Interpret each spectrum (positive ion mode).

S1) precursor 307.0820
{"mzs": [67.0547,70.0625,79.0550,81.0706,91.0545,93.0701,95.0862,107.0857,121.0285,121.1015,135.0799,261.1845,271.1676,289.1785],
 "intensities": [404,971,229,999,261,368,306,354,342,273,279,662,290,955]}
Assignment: Best ion formula, uncertain: C16H11N4O3+. The call may need more than this one scan. Eluted at 319 s.

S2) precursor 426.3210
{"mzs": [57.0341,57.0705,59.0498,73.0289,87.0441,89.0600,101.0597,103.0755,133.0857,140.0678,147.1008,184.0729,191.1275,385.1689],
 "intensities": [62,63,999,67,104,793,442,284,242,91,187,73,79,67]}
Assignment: Best ion formula, uncertain: C24H44NO5+. Eluted at 318 s.
Assigned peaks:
  191.1275 C9H19O4+
  147.1008 C7H15O3+
  103.0755 C5H11O2+
  101.0597 C5H9O2+
  87.0441 C4H7O2+
  73.0289 C3H5O2+
  59.0498 C3H7O+
  57.0705 C4H9+
  57.0341 C3H5O+

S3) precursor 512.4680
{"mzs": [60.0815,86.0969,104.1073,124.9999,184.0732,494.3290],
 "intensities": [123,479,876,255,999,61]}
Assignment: Small ions: 104.1073 C5H14NO+, 86.0969 C5H12N+, 60.0815 C3H10N+. Possible markers: 104.1073 (choline). Eluted at 317 s.

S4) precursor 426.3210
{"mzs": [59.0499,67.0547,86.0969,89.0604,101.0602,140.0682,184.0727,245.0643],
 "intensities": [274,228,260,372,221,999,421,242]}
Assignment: Small ions: 89.0604 C4H9O2+, 86.0969 C5H12N+, 67.0547 C5H7+, 59.0499 C3H7O+. Possible markers: 89.0604 (polyethylene glycol unit). Eluted at 326 s.

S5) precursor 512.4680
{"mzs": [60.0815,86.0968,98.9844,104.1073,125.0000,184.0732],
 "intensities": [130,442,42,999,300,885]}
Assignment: Small ions: 104.1073 C5H14NO+, 86.0968 C5H12N+, 60.0815 C3H10N+. Possible markers: 104.1073 (choline). Eluted at 319 s.

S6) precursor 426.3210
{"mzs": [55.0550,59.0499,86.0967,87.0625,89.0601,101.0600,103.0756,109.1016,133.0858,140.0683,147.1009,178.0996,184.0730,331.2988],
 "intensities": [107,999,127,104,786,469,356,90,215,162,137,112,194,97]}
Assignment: Best ion formula, uncertain: C24H44NO5+. Eluted at 322 s.
Assigned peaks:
  331.2988 C23H39O+ (CH5NO4 lost)
  147.1009 C7H15O3+
  109.1016 C8H13+
  103.0756 C5H11O2+
  101.0600 C5H9O2+
  86.0967 C5H12N+
  59.0499 C3H7O+
  55.0550 C4H7+

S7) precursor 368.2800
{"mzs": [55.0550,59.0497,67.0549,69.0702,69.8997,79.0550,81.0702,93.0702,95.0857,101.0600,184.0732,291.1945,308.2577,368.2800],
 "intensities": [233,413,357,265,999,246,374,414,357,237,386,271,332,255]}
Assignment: Precursor loses C2H4O2 to 308.2577. Small ions: 95.0857 C7H11+, 93.0702 C7H9+, 81.0702 C6H9+, 79.0550 C6H7+, 69.0702 C5H9+, 67.0549 C5H7+, 59.0497 C3H7O+, 55.0550 C4H7+. Eluted at 325 s.

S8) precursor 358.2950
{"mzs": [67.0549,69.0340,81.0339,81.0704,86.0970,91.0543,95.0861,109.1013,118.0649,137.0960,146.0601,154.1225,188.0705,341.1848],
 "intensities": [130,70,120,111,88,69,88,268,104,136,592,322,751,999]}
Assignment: Best ion formula, uncertain: C20H40NO4+. A better scan would help confirm this. Eluted at 322 s.

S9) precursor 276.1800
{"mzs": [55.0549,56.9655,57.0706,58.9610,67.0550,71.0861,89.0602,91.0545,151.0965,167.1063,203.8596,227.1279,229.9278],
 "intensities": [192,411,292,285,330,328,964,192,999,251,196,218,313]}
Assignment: Best ion formula, uncertain: C13H26NO5+. A better scan would help confirm this. Eluted at 317 s.
Assigned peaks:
  227.1279 C12H19O4+ (CH7NO lost)
  167.1063 C10H15O2+
  151.0965 C6H15O4+
  91.0545 C7H7+
  89.0602 C4H9O2+
  71.0861 C5H11+
  67.0550 C5H7+
  57.0706 C4H9+
  55.0549 C4H7+

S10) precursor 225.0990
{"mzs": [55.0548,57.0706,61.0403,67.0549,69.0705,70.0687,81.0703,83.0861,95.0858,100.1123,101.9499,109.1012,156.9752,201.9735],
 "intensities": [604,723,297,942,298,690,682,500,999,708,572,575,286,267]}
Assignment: Small ions: 109.1012 C8H13+, 100.1123 C6H14N+, 95.0858 C7H11+, 83.0861 C6H11+, 81.0703 C6H9+, 69.0705 C5H9+, 67.0549 C5H7+, 57.0706 C4H9+, 55.0548 C4H7+. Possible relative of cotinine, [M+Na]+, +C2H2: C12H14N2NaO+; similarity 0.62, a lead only. Eluted at 327 s.

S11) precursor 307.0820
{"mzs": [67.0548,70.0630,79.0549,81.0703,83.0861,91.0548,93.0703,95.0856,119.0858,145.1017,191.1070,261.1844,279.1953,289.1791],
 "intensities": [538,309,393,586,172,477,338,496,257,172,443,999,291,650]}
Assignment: Best ion formula, uncertain: C15H15O7+. The call may need more than this one scan. Eluted at 318 s.
Assigned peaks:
  191.1070 C12H15O2+
  145.1017 C11H13+
  119.0858 C9H11+
  95.0856 C7H11+
  93.0703 C7H9+
  91.0548 C7H7+
  81.0703 C6H9+
  79.0549 C6H7+
  67.0548 C5H7+

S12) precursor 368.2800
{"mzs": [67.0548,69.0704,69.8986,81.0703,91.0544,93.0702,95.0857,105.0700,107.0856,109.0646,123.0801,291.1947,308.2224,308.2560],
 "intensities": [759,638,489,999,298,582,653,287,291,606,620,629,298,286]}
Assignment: Best ion formula, uncertain: C21H38NO4+. Eluted at 324 s.
Assigned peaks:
  308.2224 C18H30NO3+ (C3H8O lost)
  291.1947 C18H27O3+ (C3H11NO lost)
  123.0801 C8H11O+
  109.0646 C7H9O+
  107.0856 C8H11+
  105.0700 C8H9+
  95.0857 C7H11+
  93.0702 C7H9+
  91.0544 C7H7+
  81.0703 C6H9+
  69.0704 C5H9+
  67.0548 C5H7+

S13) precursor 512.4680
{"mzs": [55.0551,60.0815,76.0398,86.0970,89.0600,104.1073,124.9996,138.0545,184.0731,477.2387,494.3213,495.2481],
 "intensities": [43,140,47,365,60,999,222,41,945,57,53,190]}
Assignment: Small ions: 104.1073 C5H14NO+, 89.0600 C4H9O2+, 86.0970 C5H12N+, 60.0815 C3H10N+. Possible markers: 104.1073 (choline). Eluted at 320 s.

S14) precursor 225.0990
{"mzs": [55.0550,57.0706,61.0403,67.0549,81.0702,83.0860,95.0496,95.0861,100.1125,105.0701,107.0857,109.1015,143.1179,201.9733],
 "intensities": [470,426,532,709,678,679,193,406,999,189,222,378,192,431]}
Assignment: Small ions: 109.1015 C8H13+, 107.0857 C8H11+, 105.0701 C8H9+, 100.1125 C6H14N+, 95.0861 C7H11+, 83.0860 C6H11+, 81.0702 C6H9+, 67.0549 C5H7+, 57.0706 C4H9+, 55.0550 C4H7+. Eluted at 326 s.

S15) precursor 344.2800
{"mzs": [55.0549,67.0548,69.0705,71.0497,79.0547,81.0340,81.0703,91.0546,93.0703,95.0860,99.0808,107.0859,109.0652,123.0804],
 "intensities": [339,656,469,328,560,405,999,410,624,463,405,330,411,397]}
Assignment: Best ion formula, uncertain: C19H38NO4+. Eluted at 324 s.
Assigned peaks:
  123.0804 C8H11O+
  109.0652 C7H9O+
  107.0859 C8H11+
  99.0808 C6H11O+
  95.0860 C7H11+
  93.0703 C7H9+
  91.0546 C7H7+
  81.0703 C6H9+
  81.0340 C5H5O+
  79.0547 C6H7+
  71.0497 C4H7O+
  69.0705 C5H9+
  67.0548 C5H7+
  55.0549 C4H7+

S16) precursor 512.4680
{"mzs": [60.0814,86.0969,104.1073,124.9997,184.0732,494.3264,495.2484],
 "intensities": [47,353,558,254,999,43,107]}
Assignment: Small ions: 104.1073 C5H14NO+, 86.0969 C5H12N+. Possible markers: 104.1073 (choline). Eluted at 325 s.

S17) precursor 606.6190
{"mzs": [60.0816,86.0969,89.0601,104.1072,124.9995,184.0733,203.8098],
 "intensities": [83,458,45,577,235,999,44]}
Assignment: Small ions: 104.1072 C5H14NO+, 86.0969 C5H12N+, 60.0816 C3H10N+. Possible markers: 104.1072 (choline). Eluted at 317 s.

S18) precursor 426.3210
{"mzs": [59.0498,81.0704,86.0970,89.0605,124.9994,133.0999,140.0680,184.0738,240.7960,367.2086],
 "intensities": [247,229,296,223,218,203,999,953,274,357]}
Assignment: Small ions: 89.0605 C4H9O2+, 86.0970 C5H12N+, 81.0704 C6H9+, 59.0498 C3H7O+. Possible markers: 89.0605 (polyethylene glycol unit). Eluted at 327 s.

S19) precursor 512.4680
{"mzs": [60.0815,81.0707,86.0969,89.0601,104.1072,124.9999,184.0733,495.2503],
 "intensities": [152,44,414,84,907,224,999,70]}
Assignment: Small ions: 104.1072 C5H14NO+, 89.0601 C4H9O2+, 86.0969 C5H12N+, 60.0815 C3H10N+. Possible markers: 104.1072 (choline). Eluted at 322 s.

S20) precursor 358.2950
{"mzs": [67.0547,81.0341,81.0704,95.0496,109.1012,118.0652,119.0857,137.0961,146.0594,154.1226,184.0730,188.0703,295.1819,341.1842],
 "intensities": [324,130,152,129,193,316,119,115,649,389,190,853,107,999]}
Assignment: Composition C20H40NO4+; not identified further. A better scan would help confirm this. Eluted at 321 s.

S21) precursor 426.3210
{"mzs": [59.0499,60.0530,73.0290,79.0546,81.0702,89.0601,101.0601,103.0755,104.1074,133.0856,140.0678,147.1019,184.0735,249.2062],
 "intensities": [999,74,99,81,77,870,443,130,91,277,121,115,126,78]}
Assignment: Best ion formula, uncertain: C24H44NO5+. Eluted at 321 s.
Assigned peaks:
  249.2062 C13H29O4+
  147.1019 C7H15O3+
  104.1074 C5H14NO+
  103.0755 C5H11O2+
  101.0601 C5H9O2+
  81.0702 C6H9+
  79.0546 C6H7+
  73.0290 C3H5O2+
  59.0499 C3H7O+

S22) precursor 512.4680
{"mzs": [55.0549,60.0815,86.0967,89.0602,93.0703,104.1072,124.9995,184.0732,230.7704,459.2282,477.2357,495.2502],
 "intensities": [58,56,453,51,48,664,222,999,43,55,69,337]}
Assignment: Small ions: 104.1072 C5H14NO+, 89.0602 C4H9O2+, 86.0967 C5H12N+, 60.0815 C3H10N+, 55.0549 C4H7+. Possible markers: 104.1072 (choline). Eluted at 321 s.

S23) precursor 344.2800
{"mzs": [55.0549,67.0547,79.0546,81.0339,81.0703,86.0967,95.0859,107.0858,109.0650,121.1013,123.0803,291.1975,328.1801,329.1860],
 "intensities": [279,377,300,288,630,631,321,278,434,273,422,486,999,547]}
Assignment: Best ion formula, uncertain: C19H38NO4+. Eluted at 327 s.
Assigned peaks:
  123.0803 C8H11O+
  121.1013 C9H13+
  109.0650 C7H9O+
  107.0858 C8H11+
  95.0859 C7H11+
  86.0967 C5H12N+
  81.0703 C6H9+
  81.0339 C5H5O+
  79.0546 C6H7+
  67.0547 C5H7+
  55.0549 C4H7+

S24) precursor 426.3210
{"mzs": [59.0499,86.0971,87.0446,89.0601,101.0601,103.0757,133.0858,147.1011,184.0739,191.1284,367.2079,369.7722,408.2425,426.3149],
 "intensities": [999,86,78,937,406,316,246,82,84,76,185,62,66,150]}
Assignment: Best ion formula, uncertain: C24H44NO5+. Eluted at 319 s.
Assigned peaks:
  191.1284 C9H19O4+
  147.1011 C7H15O3+
  103.0757 C5H11O2+
  101.0601 C5H9O2+
  87.0446 C4H7O2+
  86.0971 C5H12N+
  59.0499 C3H7O+

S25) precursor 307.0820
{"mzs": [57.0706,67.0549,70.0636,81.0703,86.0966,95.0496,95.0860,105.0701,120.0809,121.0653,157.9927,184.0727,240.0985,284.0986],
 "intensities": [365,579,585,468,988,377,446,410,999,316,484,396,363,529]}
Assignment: Small ions: 120.0809 C8H10N+, 105.0701 C8H9+, 95.0860 C7H11+, 86.0966 C5H12N+, 81.0703 C6H9+, 67.0549 C5H7+, 57.0706 C4H9+. Possible markers: 120.0809 (phenylalanine immonium). Eluted at 326 s.

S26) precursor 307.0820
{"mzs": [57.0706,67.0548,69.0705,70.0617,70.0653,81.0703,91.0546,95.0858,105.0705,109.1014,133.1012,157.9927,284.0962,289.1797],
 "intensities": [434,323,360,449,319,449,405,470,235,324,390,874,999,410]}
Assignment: Best ion formula, uncertain: C16H11N4O3+. The call may need more than this one scan. Eluted at 324 s.

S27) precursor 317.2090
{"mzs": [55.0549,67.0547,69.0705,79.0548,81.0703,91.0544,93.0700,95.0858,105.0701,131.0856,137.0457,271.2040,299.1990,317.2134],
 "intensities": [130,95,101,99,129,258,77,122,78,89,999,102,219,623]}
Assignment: Composition C20H29O3+; not identified further. A better scan would help confirm this. Eluted at 319 s.
Assigned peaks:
  317.2134 precursor
  299.1990 C20H27O2+ (H2O lost)
  271.2040 C19H27O+ (CH2O2 lost)
  131.0856 C10H11+
  105.0701 C8H9+
  95.0858 C7H11+
  93.0700 C7H9+
  91.0544 C7H7+
  81.0703 C6H9+
  79.0548 C6H7+
  69.0705 C5H9+
  67.0547 C5H7+
  55.0549 C4H7+
Ranked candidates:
  0.12 prostaglandin J2, CCCCCC(O)C=CC1=C(C=CCCCCC(=O)O)CCC1=O as [M+H-H2O]+
  0.06 Prostaglandin E2, CCCCCC(O)C=CC1C(O)CC(=O)C1CC=CCCCC(=O)O as [M+H-2H2O]+
  0.05 CCCCCC=CC=C1C(=O)CC(O)C1CC=CCCCC(=O)O as [M+H-H2O]+
  0.77 something else

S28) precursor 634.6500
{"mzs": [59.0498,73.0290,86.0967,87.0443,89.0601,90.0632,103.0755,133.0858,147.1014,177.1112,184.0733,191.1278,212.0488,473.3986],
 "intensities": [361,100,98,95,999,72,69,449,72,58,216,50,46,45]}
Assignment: Small ions: 89.0601 C4H9O2+, 87.0443 C4H7O2+, 86.0967 C5H12N+, 73.0290 C3H5O2+, 59.0498 C3H7O+. Possible markers: 89.0601 (polyethylene glycol unit). Eluted at 324 s.

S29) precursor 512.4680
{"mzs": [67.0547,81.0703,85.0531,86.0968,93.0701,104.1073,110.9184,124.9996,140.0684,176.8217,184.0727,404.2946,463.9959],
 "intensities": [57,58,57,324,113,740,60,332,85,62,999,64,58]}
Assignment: Small ions: 104.1073 C5H14NO+, 93.0701 C7H9+, 86.0968 C5H12N+, 81.0703 C6H9+, 67.0547 C5H7+. Possible markers: 104.1073 (choline). Eluted at 327 s.

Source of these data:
Mass spectrometer: Q Exactive
Study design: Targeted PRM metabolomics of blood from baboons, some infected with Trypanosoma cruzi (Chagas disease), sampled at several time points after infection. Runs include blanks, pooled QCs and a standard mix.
Run type: blank
Method: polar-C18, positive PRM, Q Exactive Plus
Study: Massive UTEP BB Pos PRM 04192019
